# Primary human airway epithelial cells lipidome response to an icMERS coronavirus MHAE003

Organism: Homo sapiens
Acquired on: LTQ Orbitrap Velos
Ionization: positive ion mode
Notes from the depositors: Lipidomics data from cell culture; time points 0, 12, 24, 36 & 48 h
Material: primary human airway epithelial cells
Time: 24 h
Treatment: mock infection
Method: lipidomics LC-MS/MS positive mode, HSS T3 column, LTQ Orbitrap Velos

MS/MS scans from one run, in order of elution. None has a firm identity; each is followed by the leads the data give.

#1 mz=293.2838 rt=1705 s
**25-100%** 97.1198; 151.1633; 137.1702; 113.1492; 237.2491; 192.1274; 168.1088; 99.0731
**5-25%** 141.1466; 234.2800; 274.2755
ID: The ion is C20H37O+. A better scan would help confirm this. Much of the strong signal is not assigned to this ion.

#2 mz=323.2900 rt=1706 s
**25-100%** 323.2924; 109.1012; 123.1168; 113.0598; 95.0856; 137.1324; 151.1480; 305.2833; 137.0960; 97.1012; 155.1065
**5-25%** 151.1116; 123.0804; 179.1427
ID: Low-mass fragments fit 123.1168 C9H15+, 109.1012 C8H13+, 97.1012 C7H13+, 95.0856 C7H11+. Formula: undetermined. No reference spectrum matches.

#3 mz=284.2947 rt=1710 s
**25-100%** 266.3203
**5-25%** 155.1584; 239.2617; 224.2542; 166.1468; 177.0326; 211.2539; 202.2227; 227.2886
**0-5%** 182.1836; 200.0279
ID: Ion formula probably C18H38NO+.

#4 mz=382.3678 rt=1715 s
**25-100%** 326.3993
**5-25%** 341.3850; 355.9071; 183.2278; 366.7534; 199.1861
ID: Ion formula probably C24H48NO2+. Much of the strong signal is not assigned to this ion.

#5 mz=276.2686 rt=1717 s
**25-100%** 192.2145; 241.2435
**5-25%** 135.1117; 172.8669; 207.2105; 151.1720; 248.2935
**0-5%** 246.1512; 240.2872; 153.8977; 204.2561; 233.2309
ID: Ion formula probably C19H34N+. A better scan would help confirm this. Much of the strong signal is not assigned to this ion.

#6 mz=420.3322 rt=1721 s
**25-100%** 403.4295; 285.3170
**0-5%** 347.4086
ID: Ion formula probably C22H46NO6+. A better scan would help confirm this.

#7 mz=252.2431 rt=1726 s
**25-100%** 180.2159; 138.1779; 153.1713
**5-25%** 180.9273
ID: The ion is C15H30N3+. A better scan would help confirm this. Much of the strong signal is not assigned to this ion.

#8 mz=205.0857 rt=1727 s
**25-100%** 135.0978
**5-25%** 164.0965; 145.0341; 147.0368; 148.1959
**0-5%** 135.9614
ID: Ion formula probably C12H13O3+. A better scan would help confirm this. Much of the strong signal is not assigned to this ion.

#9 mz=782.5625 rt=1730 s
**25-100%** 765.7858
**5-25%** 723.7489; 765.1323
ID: Ion formula probably C44H81NO8P+. A better scan would help confirm this. Much of the strong signal is not assigned to this ion.

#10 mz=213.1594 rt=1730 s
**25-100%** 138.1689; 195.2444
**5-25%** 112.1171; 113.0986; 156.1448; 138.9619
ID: Ion formula probably C11H21N2O2+. Much of the strong signal is not assigned to this ion.

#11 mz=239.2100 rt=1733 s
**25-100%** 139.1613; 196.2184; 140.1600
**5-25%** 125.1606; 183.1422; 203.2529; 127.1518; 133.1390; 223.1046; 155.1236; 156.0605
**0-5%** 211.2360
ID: The ion is C14H27N2O+. A better scan would help confirm this. Much of the strong signal is not assigned to this ion.

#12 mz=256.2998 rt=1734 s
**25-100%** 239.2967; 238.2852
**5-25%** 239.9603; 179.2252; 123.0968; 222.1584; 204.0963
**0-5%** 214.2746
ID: Ion formula probably C17H38N+. Much of the strong signal is not assigned to this ion.

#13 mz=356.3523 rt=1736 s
**25-100%** 338.3779; 97.1012 [C7H13+]; 111.1169 [C8H15+]; 356.3531 [C22H46NO2+ precursor]
**5-25%** 295.2993 [C20H39O+ loss of C2H7NO]; 337.3659; 312.3258 [C20H42NO+ loss of C2H4O]; 272.2582 [C16H34NO2+ loss of C6H12]; 270.2785 [C17H36NO+ loss of C5H10O]; 95.0856 [C7H11+]; 125.1323 [C9H17+]; 109.1012 [C8H13+]; 296.3030; 300.2041
ID: Ion formula probably C22H46NO2+. A better scan would help confirm this.

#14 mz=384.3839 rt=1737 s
**25-100%** 384.3840 [C24H50NO2+ precursor]
**5-25%** 340.3571 [C22H46NO+ loss of C2H4O]; 103.0753 [C5H11O2+]; 328.2126
**0-5%** 366.3705 [C24H48NO+ loss of H2O]; 109.1012 [C8H13+]; 123.1167 [C9H15+]; 95.0857 [C7H11+]; 97.1012 [C7H13+]; 111.1167 [C8H15+]; 324.3266 [C21H42NO+ loss of C3H8O]; 163.1324; 322.3457 [C22H44N+ loss of C2H6O2]; 355.3755
ID: C24H50NO2+; most likely C24H49NO2 as [M+H]+. No structure assigned.

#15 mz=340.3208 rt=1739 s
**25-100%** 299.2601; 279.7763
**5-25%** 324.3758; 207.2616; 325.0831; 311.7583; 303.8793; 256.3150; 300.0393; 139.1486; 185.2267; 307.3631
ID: Ion formula probably C21H42NO2+. A better scan would help confirm this. Much of the strong signal is not assigned to this ion.

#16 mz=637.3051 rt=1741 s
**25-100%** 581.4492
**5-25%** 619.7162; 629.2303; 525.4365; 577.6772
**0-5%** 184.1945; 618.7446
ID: Ion formula probably C33H51O8P2+. A better scan would help confirm this.

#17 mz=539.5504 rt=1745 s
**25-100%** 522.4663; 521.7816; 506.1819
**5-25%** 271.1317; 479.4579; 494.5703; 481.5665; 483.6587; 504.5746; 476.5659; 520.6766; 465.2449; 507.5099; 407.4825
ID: Ion formula probably C34H71N2O2+. A better scan would help confirm this. Much of the strong signal is not assigned to this ion.

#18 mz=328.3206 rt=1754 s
**25-100%** 156.1746 [C10H22N+]; 212.2370 [C14H30N+]; 298.3105 [C19H40NO+ loss of CH2O]
**5-25%** 310.3463; 310.3107 [C20H40NO+ loss of H2O]; 184.2057 [C12H26N+]; 160.1694 [C9H22NO+]; 216.2318 [C13H30NO+]; 311.2943 [C20H39O2+ loss of NH3]; 282.3155 [C19H40N+ loss of CH2O2]; 267.2685 [C18H35O+ loss of C2H7NO]; 280.2995 [C19H38N+ loss of CH4O2]; 97.1012 [C7H13+]
ID: Ion formula probably C20H42NO2+. A better scan would help confirm this.

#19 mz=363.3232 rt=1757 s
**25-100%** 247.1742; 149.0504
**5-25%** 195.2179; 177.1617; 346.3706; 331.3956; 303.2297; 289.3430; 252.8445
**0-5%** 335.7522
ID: Ion formula probably C22H44NaO2+. This ion alone may not settle the call. Much of the strong signal is not assigned to this ion.

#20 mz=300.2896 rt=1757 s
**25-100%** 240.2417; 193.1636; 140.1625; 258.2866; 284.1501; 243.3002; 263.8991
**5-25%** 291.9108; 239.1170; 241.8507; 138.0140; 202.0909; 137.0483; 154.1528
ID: The ion is C18H38NO2+. Much of the strong signal is not assigned to this ion.

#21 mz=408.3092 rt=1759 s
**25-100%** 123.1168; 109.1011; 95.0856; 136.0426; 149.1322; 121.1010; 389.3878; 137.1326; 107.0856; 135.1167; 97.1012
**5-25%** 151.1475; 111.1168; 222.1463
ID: Low-mass fragments fit 151.1475 C11H19+, 149.1322 C11H17+, 137.1326 C10H17+, 135.1167 C10H15+, 123.1168 C9H15+, 121.1010 C9H13+, 111.1168 C8H15+, 109.1011 C8H13+, 107.0856 C8H11+, 97.1012 C7H13+, 95.0856 C7H11+. Formula candidates: C24H42NO4+ (score 0.41, explains 77%). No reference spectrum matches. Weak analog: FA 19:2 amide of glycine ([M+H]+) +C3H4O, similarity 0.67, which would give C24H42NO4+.

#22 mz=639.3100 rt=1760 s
**25-100%** 639.3110 [C44H39N4O+ precursor]
**5-25%** 583.2483 [C40H31N4O+ loss of C4H8]; 582.2455 [C40H30N4O+•]
**0-5%** 450.1520; 581.2422; 451.1535 [C30H19N4O+]
ID: Ion formula probably C44H39N4O+.

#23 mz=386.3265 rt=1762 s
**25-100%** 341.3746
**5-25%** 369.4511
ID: Ion formula probably C22H44NO4+. Much of the strong signal is not assigned to this ion.

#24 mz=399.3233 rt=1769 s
**25-100%** 399.3260 [C27H43O2+ precursor]; 381.3155 [C27H41O+ loss of H2O]
**5-25%** 183.1743 [C12H23O+]; 175.1116 [C12H15O+]; 99.0805 [C6H11O+]; 353.3203 [C26H41+ loss of CH2O2]
**0-5%** 363.3048 [C27H39+ loss of 2 H2O]; 313.2523 [C22H33O+ loss of C5H10O]
ID: Ion formula probably C27H43O2+.

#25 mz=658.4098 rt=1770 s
**25-100%** 285.1483 [C18H21O3+]; 341.2107 [C22H29O3+]; 135.0803 [C9H11O+]
**5-25%** 133.0648 [C9H9O+]; 189.1271 [C13H17O+]
ID: C41H56NO6+; most likely C41H52O6 as [M+NH4]+. No structure assigned. Likely class: Benzene and substituted derivatives.
Ranked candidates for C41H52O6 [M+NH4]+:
- CC(C)(C)c1ccc(OCC(O)COc2ccc(C(C)(C)c3ccc(OCC(O)COc4ccc(C(C)(C)C)cc4)cc3)cc2)cc1 (in silico), p=22%
- something else, p=78%

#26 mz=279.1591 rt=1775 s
**25-100%** 149.0233 [C8H5O3+]
ID: [M+H]+ of C16H22O4; a weak lead is Dibutyl phthalate, CCCCOC(=O)c1ccccc1C(=O)OCCCC or something close to it. Likely class: Benzene and substituted derivatives.
Ranked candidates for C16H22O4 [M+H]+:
- Dibutyl phthalate, CCCCOC(=O)c1ccccc1C(=O)OCCCC, p=52%
- Diisobutyl phthalate, CC(C)COC(=O)c1ccccc1C(=O)OCC(C)C, p=7%
- MEHP, CCCCC(CC)COC(=O)c1ccccc1C(=O)O, p=5%
- something else, p=36%

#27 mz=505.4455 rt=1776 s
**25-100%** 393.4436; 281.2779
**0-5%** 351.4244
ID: Formula candidates: C29H61O6+ (score 0.42, explains 40%). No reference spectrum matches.

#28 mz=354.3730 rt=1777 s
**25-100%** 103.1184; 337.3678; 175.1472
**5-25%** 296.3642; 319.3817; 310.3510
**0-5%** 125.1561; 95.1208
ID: Ion formula probably C23H48NO+. A better scan would help confirm this.

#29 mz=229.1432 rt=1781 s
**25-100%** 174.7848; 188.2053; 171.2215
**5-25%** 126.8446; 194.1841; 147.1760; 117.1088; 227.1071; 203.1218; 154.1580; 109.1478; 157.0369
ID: Ion formula probably C12H21O4+. A better scan would help confirm this. Much of the strong signal is not assigned to this ion.
